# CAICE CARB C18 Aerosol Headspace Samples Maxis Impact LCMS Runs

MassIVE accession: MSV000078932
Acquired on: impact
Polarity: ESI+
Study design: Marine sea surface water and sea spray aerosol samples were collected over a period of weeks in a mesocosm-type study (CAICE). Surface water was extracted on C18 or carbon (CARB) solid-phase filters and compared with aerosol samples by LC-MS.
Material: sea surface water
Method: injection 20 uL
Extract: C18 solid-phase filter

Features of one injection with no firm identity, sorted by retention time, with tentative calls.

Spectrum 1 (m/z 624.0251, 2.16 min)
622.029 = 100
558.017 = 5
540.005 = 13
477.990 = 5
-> Reads as inorganic or metal-containing ion. A better scan would help confirm this. Confidence 0.60.

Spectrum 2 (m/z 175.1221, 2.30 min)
175.124 = 100 C11H15N2+ precursor
162.189 = 4
161.101 = 9
160.144 = 5
160.099 = 75
159.092 = 96 C10H11N2+ (CH4 lost)
159.039 = 5
152.974 = 6
151.984 = 6
146.081 = 10
145.077 = 48 C9H9N2+ (C2H6 lost)
143.058 = 5
133.970 = 5
131.826 = 6
128.972 = 5
123.983 = 5
120.061 = 4
119.060 = 44 C7H7N2+ (C4H8 lost)
114.098 = 5
92.052 = 9
55.911 = 4
-> Likely formula C11H14N2 ([M+H]+, ion C11H15N2+). A better scan would help confirm this. Confidence 0.91.
Ranked candidates for C11H14N2 [M+H]+: 34% 2-tert-butyl-1H-benzimidazole, CC(C)(C)c1nc2ccccc2[nH]1; 4% 2-tert-butyl-1H-pyrrolo[2,3-b]pyridine, CC(C)(C)c1cc2cccnc2[nH]1; 62% not listed

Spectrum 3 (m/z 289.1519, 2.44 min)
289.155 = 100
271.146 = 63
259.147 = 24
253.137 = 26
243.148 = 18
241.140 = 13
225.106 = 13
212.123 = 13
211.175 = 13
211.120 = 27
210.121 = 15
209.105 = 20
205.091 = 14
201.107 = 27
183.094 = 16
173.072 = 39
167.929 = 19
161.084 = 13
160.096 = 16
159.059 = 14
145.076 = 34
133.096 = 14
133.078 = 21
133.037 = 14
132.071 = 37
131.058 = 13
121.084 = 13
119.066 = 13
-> Tentative composition C16H21N2O3+. A better scan would help confirm this.

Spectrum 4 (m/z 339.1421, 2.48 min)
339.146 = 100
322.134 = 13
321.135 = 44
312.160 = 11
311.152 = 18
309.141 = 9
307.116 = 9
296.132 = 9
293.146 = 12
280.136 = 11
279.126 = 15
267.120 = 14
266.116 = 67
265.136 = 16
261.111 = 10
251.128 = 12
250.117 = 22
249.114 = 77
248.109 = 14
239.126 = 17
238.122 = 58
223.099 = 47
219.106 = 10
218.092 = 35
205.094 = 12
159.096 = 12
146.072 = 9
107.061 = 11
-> Reads as metal adduct ion. Confidence 0.53.

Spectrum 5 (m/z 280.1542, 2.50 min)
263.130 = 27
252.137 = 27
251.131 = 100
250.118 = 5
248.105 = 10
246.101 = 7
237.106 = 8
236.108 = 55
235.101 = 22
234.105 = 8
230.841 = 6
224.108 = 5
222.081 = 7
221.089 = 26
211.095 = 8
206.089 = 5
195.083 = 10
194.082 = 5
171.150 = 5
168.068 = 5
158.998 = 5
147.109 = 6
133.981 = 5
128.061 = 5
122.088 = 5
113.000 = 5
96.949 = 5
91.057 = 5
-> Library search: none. Formula candidates: C12H26NO4S+ 0.36; C15H23ClN3+ 0.09. Losses from the precursor: NH3 to 263.130.

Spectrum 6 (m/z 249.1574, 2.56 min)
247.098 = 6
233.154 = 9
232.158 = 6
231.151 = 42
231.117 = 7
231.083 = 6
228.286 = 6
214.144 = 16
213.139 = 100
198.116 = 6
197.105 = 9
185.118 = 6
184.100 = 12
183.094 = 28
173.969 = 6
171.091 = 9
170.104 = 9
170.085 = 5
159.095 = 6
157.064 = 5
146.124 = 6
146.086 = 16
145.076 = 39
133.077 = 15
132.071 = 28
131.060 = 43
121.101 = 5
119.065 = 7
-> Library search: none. Formula candidates: C14H21N2O2+ 0.83. If right, neutral C14H20N2O2, [M+H]+. Under C14H21N2O2+: assigned ions: 231.151 C14H19N2O+, 213.139 C14H17N2+, 197.105 C13H13N2+, 183.094 C12H11N2+, 171.091 C11H11N2+, 157.064 C11H9O+, 145.076 C9H9N2+, 133.077 C8H9N2+, 131.060 C8H7N2+, 121.101 C9H13+. Losses from the precursor: 2 H2O to 213.139.

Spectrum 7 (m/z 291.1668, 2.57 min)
289.206 = 10
274.166 = 14
273.160 = 56 C16H21N2O2+ (H2O lost)
272.175 = 8
263.124 = 21
260.176 = 16
256.153 = 33
255.151 = 100 C16H19N2O+ (2 H2O lost)
243.150 = 39 C15H19N2O+ (CH4O2 lost)
236.098 = 10
215.117 = 10 C13H15N2O+ (C3H8O2 lost)
214.146 = 9
213.200 = 8
213.143 = 34
203.119 = 17 C12H15N2O+ (C4H8O2 lost)
197.106 = 11 C13H13N2+ (C3H10O3 lost)
185.111 = 11
183.095 = 12
182.082 = 15 C9H12NO3+
173.108 = 12 C11H13N2+
170.081 = 9 C8H12NO3+
145.079 = 30
133.076 = 26 C8H9N2+
132.068 = 20
131.061 = 27 C8H7N2+
124.082 = 10
123.080 = 22 C8H11O+
119.059 = 9 C7H7N2+
-> Tentative composition C16H23N2O3+. A better scan would help confirm this. Confidence 0.81.

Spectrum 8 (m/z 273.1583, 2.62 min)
273.161 = 67 C16H21N2O2+ precursor
256.153 = 11
255.151 = 100 C16H19N2O+ (H2O lost)
237.138 = 11 C16H17N2+ (2 H2O lost)
226.146 = 7
215.123 = 24
213.139 = 25 C14H17N2+ (C2H4O2 lost)
211.122 = 9 C14H15N2+ (C2H6O2 lost)
203.131 = 8
198.113 = 15
197.111 = 33
185.104 = 17
183.093 = 12 C12H11N2+ (C4H10O2 lost)
176.121 = 7
173.966 = 8
173.108 = 9 C11H13N2+
172.099 = 8
170.084 = 13
159.092 = 8 C10H11N2+
146.082 = 17
145.076 = 27 C9H9N2+
138.107 = 7
133.075 = 15 C8H9N2+
132.067 = 43
123.079 = 12 C8H11O+
119.057 = 7
92.052 = 9
72.900 = 8
-> Tentative composition C16H21N2O2+. Confidence 0.59.
Ranked candidates for C16H20N2O2 [M+H]+: 13% 2-[1-(1H-benzimidazol-2-ylmethyl)cyclohexyl]acetic acid, O=C(O)CC1(Cc2nc3ccccc3[nH]2)CCCCC1; 12% CC1(C(=O)O)CCC(c2nc3ccccc3[nH]2)C1(C)C; 75% not listed

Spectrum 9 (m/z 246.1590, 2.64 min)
246.161 = 29 C14H20N3O+ precursor
238.981 = 5
230.138 = 15
229.136 = 100 C14H17N2O+ (NH3 lost)
228.794 = 7
228.154 = 7
213.139 = 8
202.141 = 9
201.177 = 6
201.141 = 64
201.107 = 7
187.119 = 12
187.093 = 6
184.097 = 6
173.138 = 6
173.120 = 5
173.086 = 6
172.179 = 6
165.127 = 7 C11H17O+ (C3H3N3 lost)
159.092 = 13 C10H11N2+ (C4H9NO lost)
158.087 = 7
146.082 = 6
145.075 = 21 C9H9N2+
134.080 = 6
132.068 = 27
131.059 = 24 C8H7N2+
108.878 = 7
77.018 = 5
-> Tentative composition C14H20N3O+. Confidence 0.72.
Ranked candidates for C14H19N3O [M+H]+: 15% NC(=O)CCCCCCc1nc2ccccc2[nH]1 (in silico); 85% not listed

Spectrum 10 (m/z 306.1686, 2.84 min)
290.142 = 15 C17H16N5+ (CH4 lost)
289.145 = 100 C18H17N4+ (NH3 lost)
286.191 = 9
286.154 = 10
277.124 = 11
271.178 = 9
264.135 = 9
263.131 = 34 C16H15N4+ (C2H5N lost)
262.125 = 10
261.117 = 25
259.115 = 9
258.187 = 10
251.134 = 14
249.109 = 14
248.107 = 21
246.069 = 16
236.101 = 13
235.113 = 33
234.100 = 19 C15H12N3+ (C3H8N2 lost)
211.139 = 11
211.101 = 48
189.059 = 10
173.110 = 9
161.122 = 13
145.079 = 9
132.081 = 9 C9H10N+
131.063 = 10
114.066 = 9
-> Likely formula C18H19N5 ([M+H]+, ion C18H20N5+). A better scan would help confirm this. Confidence 0.88.

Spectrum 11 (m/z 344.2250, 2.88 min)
330.140 = 10
327.202 = 18 C14H31O8+ (NH3 lost)
303.189 = 9
303.162 = 9
301.191 = 10
298.186 = 9 C12H28NO7+ (C2H6O lost)
287.114 = 10
283.181 = 23
259.150 = 9
240.145 = 10 C9H22NO6+
239.159 = 16
221.145 = 18
210.105 = 8
178.119 = 14
177.113 = 44 C8H17O4+
175.098 = 11 C8H15O4+
164.918 = 9
157.970 = 12
155.106 = 12 C9H15O2+
151.089 = 11
149.057 = 8
141.060 = 11
134.090 = 14
133.086 = 100 C6H13O3+
116.852 = 12
110.089 = 9
105.029 = 11
89.059 = 9 C4H9O2+
-> [M+NH4]+ of C14H30O8; best candidate, uncertain: heptaethylene glycol, OCCOCCOCCOCCOCCOCCOCCO. Confidence 0.56.
Ranked candidates for C14H30O8 [M+NH4]+: 56% heptaethylene glycol, OCCOCCOCCOCCOCCOCCOCCO; 44% not listed

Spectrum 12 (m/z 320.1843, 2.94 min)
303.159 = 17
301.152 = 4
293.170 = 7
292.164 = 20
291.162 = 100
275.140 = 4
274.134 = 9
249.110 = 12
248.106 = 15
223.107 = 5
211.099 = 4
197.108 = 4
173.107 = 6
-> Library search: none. No formula scored well. Losses from the precursor: NH3 to 303.159.

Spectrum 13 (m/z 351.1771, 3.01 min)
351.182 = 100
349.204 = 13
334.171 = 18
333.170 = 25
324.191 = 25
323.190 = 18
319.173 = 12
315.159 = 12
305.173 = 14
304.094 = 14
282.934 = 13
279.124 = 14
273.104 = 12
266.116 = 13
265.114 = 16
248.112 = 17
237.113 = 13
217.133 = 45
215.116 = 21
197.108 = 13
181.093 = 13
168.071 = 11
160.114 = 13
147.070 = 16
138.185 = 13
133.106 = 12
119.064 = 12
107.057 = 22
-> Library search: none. No formula scored well. Losses from the precursor: H2O to 333.170, 2 H2O to 315.159, CH2O2 to 305.173.

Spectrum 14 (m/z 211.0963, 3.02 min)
211.099 = 100 C12H11N4+ precursor
196.076 = 2
195.078 = 11
194.243 = 1
194.073 = 19 C12H8N3+ (NH3 lost)
193.062 = 2
185.092 = 3
184.088 = 21 C11H10N3+ (HCN lost)
183.997 = 1
183.082 = 5
171.082 = 1
170.074 = 2
169.072 = 1
168.068 = 3
167.090 = 1
167.061 = 9 C11H7N2+ (CH4N2 lost)
157.075 = 3 C10H9N2+ (C2H2N2 lost)
156.069 = 2
154.052 = 1
144.069 = 1
143.060 = 1 C9H7N2+ (C3H4N2 lost)
141.056 = 1
140.049 = 2 C10H6N+ (C2H5N3 lost)
131.058 = 1
116.046 = 1
113.036 = 1
109.034 = 1
106.069 = 1
-> [M+H]+ of C12H10N4; a weak lead is 2,3-Phenazinediamine, Nc1cc2nc3ccccc3nc2cc1N or something close to it. Class: Diazanaphthalenes. Confidence 0.56.
Ranked candidates for C12H10N4 [M+H]+: 47% 2,3-Phenazinediamine, Nc1cc2nc3ccccc3nc2cc1N; 5% phenazine-2,8-diamine, Nc1ccc2nc3ccc(N)cc3nc2c1; 5% phenazine-2,7-diamine, Nc1ccc2nc3cc(N)ccc3nc2c1; 3% phenazine-1,3-diamine, Nc1cc(N)c2nc3ccccc3nc2c1; 40% not listed

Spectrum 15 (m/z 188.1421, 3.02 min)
188.144 = 100 C13H18N+ precursor
186.135 = 3
175.083 = 2
171.101 = 1
161.118 = 4
160.114 = 26 C11H14N+ (C2H4 lost)
159.162 = 2
155.848 = 1
147.100 = 4
146.090 = 3
141.101 = 2
134.096 = 2 C9H12N+ (C4H6 lost)
133.093 = 2
132.082 = 2 C9H10N+ (C4H8 lost)
132.074 = 2
132.067 = 1
130.062 = 3
129.067 = 2
127.026 = 2
119.062 = 1
118.064 = 2 C8H8N+ (C5H10 lost)
109.101 = 2 C8H13+ (C5H5N lost)
93.067 = 1
92.053 = 1
91.054 = 2 C7H7+ (C6H11N lost)
83.111 = 1
56.027 = 2
52.073 = 2
-> Tentative composition C13H18N+. Confidence 0.65.
